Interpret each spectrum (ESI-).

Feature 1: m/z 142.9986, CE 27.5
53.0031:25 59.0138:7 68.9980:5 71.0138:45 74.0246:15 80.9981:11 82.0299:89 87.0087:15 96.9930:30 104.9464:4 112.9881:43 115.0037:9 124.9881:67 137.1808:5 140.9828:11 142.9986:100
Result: Composition C5H3O5-; not identified further. (p = 1.00).
Peaks: 53.0031: C3HO- (C2H2O4 lost); 59.0138: C2H3O2- (C3O3 lost); 68.9980: C3HO2- (C2H2O3 lost); 71.0138: C3H3O2- (C2O3 lost); 80.9981: C4HO2- (CH2O3 lost); 87.0087: C3H3O3- (C2O2 lost); 96.9930: C4HO3- (CH2O2 lost); 112.9881: C4HO4- (CH2O lost); 115.0037: C4H3O4- (CO lost); 142.9986: C5H3O5- precursor

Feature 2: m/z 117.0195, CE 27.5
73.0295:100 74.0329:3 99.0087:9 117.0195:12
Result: Likely Succinic acid, O=C(O)CCC(=O)O (C4H6O4, [M-H]-). (p = 0.73).
Peaks: 73.0295: C3H5O2- (CO2 lost); 99.0087: C4H3O3- (H2O lost); 117.0195: C4H5O4- precursor
Structure candidates for C4H6O4 [M-H]-, most likely first: Succinic acid, O=C(O)CCC(=O)O: 0.73; something else: 0.27

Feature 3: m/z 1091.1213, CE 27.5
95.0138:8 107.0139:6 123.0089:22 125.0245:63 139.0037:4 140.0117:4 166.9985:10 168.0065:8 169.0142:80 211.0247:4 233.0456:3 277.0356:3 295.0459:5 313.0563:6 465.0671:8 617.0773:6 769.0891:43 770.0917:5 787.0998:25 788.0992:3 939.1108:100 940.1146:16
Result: [M-H]- of C48H36O30; a weak lead is O=C(OCC1OC(OC(=O)c2cc(O)c(O)c(O)c2)C(OC(=O)c2cc(O)c(O)c(OC(=O)c3cc(O)c(O)c(O)c3)c2)C(OC(=O)c2cc(O)c(O)c(O)c2)C1OC(=O)c1cc(O)c(O)c(O)c1)c1cc(O)c(O)c(O)c1 or something close to it. (p = 0.52).
Peaks: 95.0138: C5H3O2-; 125.0245: C6H5O3-; 169.0142: C7H5O5-; 211.0247: C9H7O6-; 295.0459: C13H11O8-; 313.0563: C13H13O9-; 465.0671: C20H17O13-; 769.0891: C34H25O21-; 787.0998: C34H27O22-; 939.1108: C41H31O26-

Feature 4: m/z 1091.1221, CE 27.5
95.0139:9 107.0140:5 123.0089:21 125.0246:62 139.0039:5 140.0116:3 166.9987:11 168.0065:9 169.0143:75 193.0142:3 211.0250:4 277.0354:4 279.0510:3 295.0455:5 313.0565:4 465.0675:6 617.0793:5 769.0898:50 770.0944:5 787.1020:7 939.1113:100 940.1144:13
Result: [M-H]- of C48H36O30; a weak lead is O=C(OCC1OC(OC(=O)c2cc(O)c(O)c(O)c2)C(OC(=O)c2cc(O)c(O)c(OC(=O)c3cc(O)c(O)c(O)c3)c2)C(OC(=O)c2cc(O)c(O)c(O)c2)C1OC(=O)c1cc(O)c(O)c(O)c1)c1cc(O)c(O)c(O)c1 or something close to it. (p = 0.52).
Peaks: 95.0139: C5H3O2-; 125.0246: C6H5O3-; 169.0143: C7H5O5-; 295.0455: C13H11O8-; 313.0565: C13H13O9-; 465.0675: C20H17O13-; 617.0793: C27H21O17-; 769.0898: C34H25O21-; 787.1020: C34H27O22-; 939.1113: C41H31O26-

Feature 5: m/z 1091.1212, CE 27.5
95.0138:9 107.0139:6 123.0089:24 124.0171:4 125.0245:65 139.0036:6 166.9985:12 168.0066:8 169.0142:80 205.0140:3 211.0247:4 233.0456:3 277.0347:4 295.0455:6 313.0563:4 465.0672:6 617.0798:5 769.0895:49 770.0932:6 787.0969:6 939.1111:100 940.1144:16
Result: [M-H]- of C48H36O30; a weak lead is O=C(OCC1OC(OC(=O)c2cc(O)c(O)c(O)c2)C(OC(=O)c2cc(O)c(O)c(OC(=O)c3cc(O)c(O)c(O)c3)c2)C(OC(=O)c2cc(O)c(O)c(O)c2)C1OC(=O)c1cc(O)c(O)c(O)c1)c1cc(O)c(O)c(O)c1 or something close to it. (p = 0.52).
Peaks: 95.0138: C5H3O2-; 125.0245: C6H5O3-; 169.0142: C7H5O5-; 295.0455: C13H11O8-; 313.0563: C13H13O9-; 465.0672: C20H17O13-; 617.0798: C27H21O17-; 769.0895: C34H25O21-; 787.0969: C41H23O17-; 939.1111: C41H31O26-

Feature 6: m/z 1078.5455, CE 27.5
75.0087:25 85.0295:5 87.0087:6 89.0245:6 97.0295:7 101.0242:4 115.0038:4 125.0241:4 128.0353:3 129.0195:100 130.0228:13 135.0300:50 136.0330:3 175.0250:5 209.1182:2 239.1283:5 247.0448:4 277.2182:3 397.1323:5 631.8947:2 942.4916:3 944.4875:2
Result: Low-mass fragments fit 129.0195 C5H5O4-, 97.0295 C5H5O2-, 89.0245 C3H5O3-, 87.0087 C3H3O3-, 85.0295 C4H5O2-, 75.0087 C2H3O3-.

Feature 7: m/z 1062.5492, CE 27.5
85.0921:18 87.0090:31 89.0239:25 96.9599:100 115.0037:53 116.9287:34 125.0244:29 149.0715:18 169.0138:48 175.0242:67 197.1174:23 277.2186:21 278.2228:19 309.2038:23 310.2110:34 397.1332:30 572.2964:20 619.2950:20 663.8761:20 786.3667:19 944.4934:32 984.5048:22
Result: Losses from the precursor: C6H6 to 984.5048. Low-mass fragments fit 125.0244 C6H5O3-, 115.0037 C4H3O4-, 87.0090 C3H3O3-.

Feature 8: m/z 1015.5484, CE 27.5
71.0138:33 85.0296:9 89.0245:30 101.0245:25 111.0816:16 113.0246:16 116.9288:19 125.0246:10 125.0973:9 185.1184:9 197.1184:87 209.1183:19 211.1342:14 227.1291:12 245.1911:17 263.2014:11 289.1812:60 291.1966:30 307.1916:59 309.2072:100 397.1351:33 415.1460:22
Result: Low-mass fragments fit 125.0973 C8H13O-, 125.0246 C6H5O3-, 113.0246 C5H5O3-, 111.0816 C7H11O-, 101.0245 C4H5O3-, 89.0245 C3H5O3-, 85.0296 C4H5O2-, 71.0138 C3H3O2-.

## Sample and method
Species named by the depositors: Toxicodendron succedaneum
Acquired on: Q Exactive
Project: Reference metabolome of Toxicodendron succedaneum, several tissues, redundant spectra removed
